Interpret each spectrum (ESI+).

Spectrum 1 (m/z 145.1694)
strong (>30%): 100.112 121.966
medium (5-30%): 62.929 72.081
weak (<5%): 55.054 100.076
Ion formula probably C8H21N2+. (p = 0.71). Retention 1.0 min.
Chance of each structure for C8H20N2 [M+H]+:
- 1-N,1-N,3-N,3-N-tetramethylbutane-1,3-diamine, CC(CCN(C)C)N(C)C 0.10
- N',N'-dimethylhexane-1,6-diamine, CN(C)CCCCCCN 0.07
- N,N'-diethylbutane-1,4-diamine, CCNCCCCNCC 0.04
- not listed 0.79
Annotated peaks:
- 55.054: C4H7+ loss of C4H14N2
- 72.081: C4H10N+ loss of C4H11N
- 100.112: C6H14N+ loss of C2H7N

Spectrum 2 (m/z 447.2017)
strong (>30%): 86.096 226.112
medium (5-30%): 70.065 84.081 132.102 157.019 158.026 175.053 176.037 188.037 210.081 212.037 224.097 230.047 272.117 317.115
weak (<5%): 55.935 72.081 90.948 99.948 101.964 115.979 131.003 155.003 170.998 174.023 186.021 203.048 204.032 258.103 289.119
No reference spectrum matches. Formula: undetermined. By mass alone: 132.102 C6H14NO2+, 86.096 C5H12N+, 84.081 C5H10N+, 70.065 C4H8N+. Possible markers: 86.096 (leucine or isoleucine immonium). Retention 1.1 min.

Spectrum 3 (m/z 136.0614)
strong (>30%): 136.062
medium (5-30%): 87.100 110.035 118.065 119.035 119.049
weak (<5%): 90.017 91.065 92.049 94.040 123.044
Composition C5H6N5+; not identified further. Retention 1.0 min.

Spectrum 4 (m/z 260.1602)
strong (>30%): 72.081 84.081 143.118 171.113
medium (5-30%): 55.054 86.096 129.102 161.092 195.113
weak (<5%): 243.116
Tentatively Val-Ala-Ala, CC(NC(=O)C(C)NC(=O)C(N)C(C)C)C(=O)O or a related isomer (C11H21N3O4, [M+H]+). Class: Polypeptides. (p = 0.70). Retention 1.1 min.
Chance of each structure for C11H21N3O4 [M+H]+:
- Val-Ala-Ala, CC(NC(=O)C(C)NC(=O)C(N)C(C)C)C(=O)O 0.70
- not listed 0.30
Annotated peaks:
- 55.054: C4H7+
- 72.081: C4H10N+ loss of C7H12N2O4
- 84.081: C5H10N+ loss of C6H12N2O4
- 86.096: C5H12N+ loss of C6H10N2O4
- 129.102: C6H13N2O+ loss of C5H9NO3
- 143.118: C7H15N2O+ loss of C4H7NO3
- 161.092: C6H13N2O3+ loss of C5H9NO
- 171.113: C8H15N2O2+ loss of C3H7NO2
- 195.113: C10H15N2O2+ loss of CH7NO2

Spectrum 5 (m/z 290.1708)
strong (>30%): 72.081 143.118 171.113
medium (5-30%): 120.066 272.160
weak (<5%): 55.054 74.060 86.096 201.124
Tentatively Val-Ala-Thr, CC(NC(=O)C(N)C(C)C)C(=O)NC(C(=O)O)C(C)O or a related isomer (C12H23N3O5, [M+H]+). (p = 0.58). Retention 1.1 min.
Chance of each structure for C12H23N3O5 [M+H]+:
- Val-Ala-Thr, CC(NC(=O)C(N)C(C)C)C(=O)NC(C(=O)O)C(C)O 0.58
- Ala-Val-Thr, CC(N)C(=O)NC(C(=O)NC(C(=O)O)C(C)O)C(C)C 0.03
- not listed 0.39
Annotated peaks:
- 55.054: C4H7+
- 72.081: C4H10N+
- 74.060: C3H8NO+
- 86.096: C5H12N+
- 120.066: C4H10NO3+ loss of C8H14N2O2
- 143.118: C7H15N2O+ loss of C5H9NO4
- 171.113: C8H15N2O2+ loss of C4H9NO3
- 272.160: C12H22N3O4+ loss of H2O

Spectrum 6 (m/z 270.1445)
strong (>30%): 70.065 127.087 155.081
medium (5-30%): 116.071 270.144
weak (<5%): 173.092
[M+H]+ of C12H19N3O4; probably Gly-Pro-Pro, NCC(=O)N1CCCC1C(=O)N1CCCC1C(=O)O or a near isomer. Class: Polypeptides. (p = 0.81). Retention 1.2 min.
Chance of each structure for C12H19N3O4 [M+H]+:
- Gly-Pro-Pro, NCC(=O)N1CCCC1C(=O)N1CCCC1C(=O)O 0.81
- not listed 0.19
Annotated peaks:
- 70.065: C4H8N+
- 116.071: C5H10NO2+ loss of C7H10N2O2
- 127.087: C6H11N2O+ loss of C6H9NO3
- 155.081: C7H11N2O2+ loss of C5H9NO2
- 173.092: C7H13N2O3+ loss of C5H7NO
- 270.144: precursor

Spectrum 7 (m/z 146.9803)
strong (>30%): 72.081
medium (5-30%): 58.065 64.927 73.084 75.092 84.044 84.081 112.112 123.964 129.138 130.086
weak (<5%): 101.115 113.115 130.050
Reads as inorganic or metal-containing ion. This scan alone may not settle the call. (p = 0.78). Retention 1.0 min.

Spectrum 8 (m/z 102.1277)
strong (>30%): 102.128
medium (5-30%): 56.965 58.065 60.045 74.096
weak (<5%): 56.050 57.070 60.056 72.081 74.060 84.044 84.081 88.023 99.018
[M+H]+ of C6H15N; best candidate, uncertain: Triethylamine, CCN(CC)CC. Class: Organonitrogen compounds. (p = 0.70). Retention 1.0 min.
Chance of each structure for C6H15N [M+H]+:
- Triethylamine, CCN(CC)CC 0.70
- not listed 0.30
Annotated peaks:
- 57.070: C4H9+ loss of C2H7N
- 58.065: C3H8N+ loss of C3H8
- 72.081: C4H10N+ loss of C2H6
- 74.096: C4H12N+ loss of C2H4
- 102.128: precursor

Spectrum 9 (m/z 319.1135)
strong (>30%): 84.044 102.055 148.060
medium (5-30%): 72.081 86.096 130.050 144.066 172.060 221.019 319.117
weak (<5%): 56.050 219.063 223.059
Tentatively CC(=O)NC(CCC(=O)O)C(=O)NC(CCC(=O)O)C(=O)O or a related isomer (C12H18N2O8, [M+H]+). Class: Carboxylic acids and derivatives. (p = 0.68). Retention 1.1 min.
Chance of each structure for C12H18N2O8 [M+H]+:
- CC(=O)NC(CCC(=O)O)C(=O)NC(CCC(=O)O)C(=O)O 0.68
- not listed 0.32
Annotated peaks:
- 72.081: C4H10N+
- 84.044: C4H6NO+
- 86.096: C5H12N+
- 102.055: C4H8NO2+
- 130.050: C5H8NO3+ loss of C7H11NO5
- 144.066: C6H10NO3+ loss of C6H9NO5
- 148.060: C5H10NO4+ loss of C7H9NO4
- 172.060: C7H10NO4+ loss of C5H9NO4
- 221.019: C9H5N2O5+ loss of C3H14O3
- 319.117: precursor

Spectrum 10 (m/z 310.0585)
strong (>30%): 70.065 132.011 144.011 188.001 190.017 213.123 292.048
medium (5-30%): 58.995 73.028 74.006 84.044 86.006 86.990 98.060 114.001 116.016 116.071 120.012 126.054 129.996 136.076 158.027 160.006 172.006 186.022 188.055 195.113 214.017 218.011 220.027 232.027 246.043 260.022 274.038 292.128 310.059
C10H16NO8S+; most likely C10H15NO8S as [M+H]+. No structure assigned. This scan alone may not settle the call. (p = 0.86). Retention 1.1 min.
Annotated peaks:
- 58.995: C2H3S+
- 70.065: C4H8N+
- 73.028: C3H5O2+
- 74.006: C2H4NS+
- 84.044: C4H6NO+
- 86.006: C3H4NS+
- 86.990: C3H3OS+
- 98.060: C5H8NO+
- 114.001: C4H4NOS+ loss of C6H12O7
- 116.016: C4H6NOS+ loss of C6H10O7
- 116.071: C5H10NO2+ loss of C5H6O6S
- 120.012: C3H6NO2S+ loss of C7H10O6
- 126.054: C6H8NO2+ loss of C4H8O6S
- 129.996: C4H4NO2S+ loss of C6H12O6
- 132.011: C4H6NO2S+ loss of C6H10O6
- 136.076: C8H10NO+ loss of C2H6O7S
- 144.011: C5H6NO2S+ loss of C5H10O6
- 158.027: C6H8NO2S+ loss of C4H8O6
- 160.006: C5H6NO3S+ loss of C5H10O5
- 172.006: C6H6NO3S+ loss of C4H10O5
- 186.022: C7H8NO3S+ loss of C3H8O5
- 188.001: C6H6NO4S+ loss of C4H10O4
- 188.055: C7H10NO5+ loss of C3H6O3S
- 190.017: C6H8NO4S+ loss of C4H8O4
- 214.017: C8H8NO4S+ loss of C2H8O4
- 218.011: C7H8NO5S+ loss of C3H8O3
- 220.027: C7H10NO5S+ loss of C3H6O3
- 232.027: C8H10NO5S+ loss of C2H6O3
- 246.043: C9H12NO5S+ loss of CH2O2 + H2O
- 260.022: C9H10NO6S+ loss of CH6O2
- 274.038: C10H12NO6S+ loss of 2 H2O
- 292.048: C10H14NO7S+ loss of H2O
- 310.059: precursor

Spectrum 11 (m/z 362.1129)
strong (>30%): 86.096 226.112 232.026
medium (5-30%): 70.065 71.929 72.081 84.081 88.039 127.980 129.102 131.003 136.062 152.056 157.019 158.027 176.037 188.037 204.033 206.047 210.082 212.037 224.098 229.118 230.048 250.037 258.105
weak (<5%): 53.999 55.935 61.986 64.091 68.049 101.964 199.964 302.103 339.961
Likely iron adduct ion: FeC13H26N2O6+. (p = 0.56). Retention 1.1 min.

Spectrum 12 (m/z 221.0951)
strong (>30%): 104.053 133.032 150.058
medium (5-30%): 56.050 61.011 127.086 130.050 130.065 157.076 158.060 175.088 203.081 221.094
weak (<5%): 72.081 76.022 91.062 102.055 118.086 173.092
[M+H]+ of C8H16N2O3S; probably Alanyl-methionine, CSCCC(NC(=O)C(C)N)C(=O)O or a near isomer. Class: Carboxylic acids and derivatives. (p = 0.73). Retention 1.1 min.
Chance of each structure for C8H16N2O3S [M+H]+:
- Alanyl-methionine, CSCCC(NC(=O)C(C)N)C(=O)O 0.73
- not listed 0.27
Annotated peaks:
- 56.050: C3H6N+ loss of C5H11NO3S
- 61.011: C2H5S+ loss of C6H12N2O3
- 102.055: C4H8NO2+ loss of C4H9NOS
- 104.053: C4H10NS+ loss of C4H7NO3
- 127.086: C6H11N2O+ loss of C2H6O2S
- 130.050: C5H8NO3+ loss of C3H9NS
- 133.032: C5H9O2S+ loss of C3H8N2O
- 150.058: C5H12NO2S+ loss of C3H5NO
- 173.092: C7H13N2O3+ loss of CH4S
- 221.094: precursor

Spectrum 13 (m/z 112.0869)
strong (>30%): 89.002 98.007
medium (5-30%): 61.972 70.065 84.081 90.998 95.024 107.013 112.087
C5H10N3+; most likely C5H9N3 as [M+H]+. No structure assigned. Much of the strong signal is not assigned to this ion. Retention 1.1 min.

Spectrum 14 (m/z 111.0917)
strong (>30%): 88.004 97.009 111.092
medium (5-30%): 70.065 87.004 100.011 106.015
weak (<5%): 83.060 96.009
Composition C6H11N2+; not identified further. This scan alone may not settle the call. Much of the strong signal is not assigned to this ion. Retention 1.0 min.

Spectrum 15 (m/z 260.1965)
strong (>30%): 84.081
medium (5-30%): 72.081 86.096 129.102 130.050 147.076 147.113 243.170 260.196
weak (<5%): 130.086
Tentatively H-Lys-Leu-OH, CC(C)CC(NC(=O)C(N)CCCCN)C(=O)O or a related isomer (C12H25N3O3, [M+H]+). Class: Carboxylic acids and derivatives. (p = 0.57). Retention 1.1 min.
Chance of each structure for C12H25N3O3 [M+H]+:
- H-Lys-Leu-OH, CC(C)CC(NC(=O)C(N)CCCCN)C(=O)O 0.57
- Lysyl-Isoleucine, CCC(C)C(NC(=O)C(N)CCCCN)C(=O)O 0.04
- not listed 0.39
Annotated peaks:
- 72.081: C4H10N+ loss of C8H16N2O3
- 84.081: C5H10N+ loss of C7H16N2O3
- 86.096: C5H12N+ loss of C7H14N2O3
- 129.102: C6H13N2O+ loss of C6H13NO2
- 130.050: C5H8NO3+ loss of C7H18N2
- 130.086: C6H12NO2+ loss of C6H14N2O
- 147.076: C5H11N2O3+ loss of C7H15N
- 147.113: C6H15N2O2+ loss of C6H11NO
- 243.170: C12H23N2O3+ loss of NH3
- 260.196: precursor

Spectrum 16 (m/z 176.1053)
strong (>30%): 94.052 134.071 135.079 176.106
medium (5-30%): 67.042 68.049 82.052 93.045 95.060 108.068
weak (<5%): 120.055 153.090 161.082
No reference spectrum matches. Formula: undetermined. By mass alone: 134.071 C7H8N3+, 68.049 C4H6N+. Retention 1.0 min.

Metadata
Species: Mus musculus
MS platform: Q Exactive
Material: duodenum
Genotype: Baat knockout
Extract: 70% methanol
Dataset: BAAT knockout mouse metabolome
Accession: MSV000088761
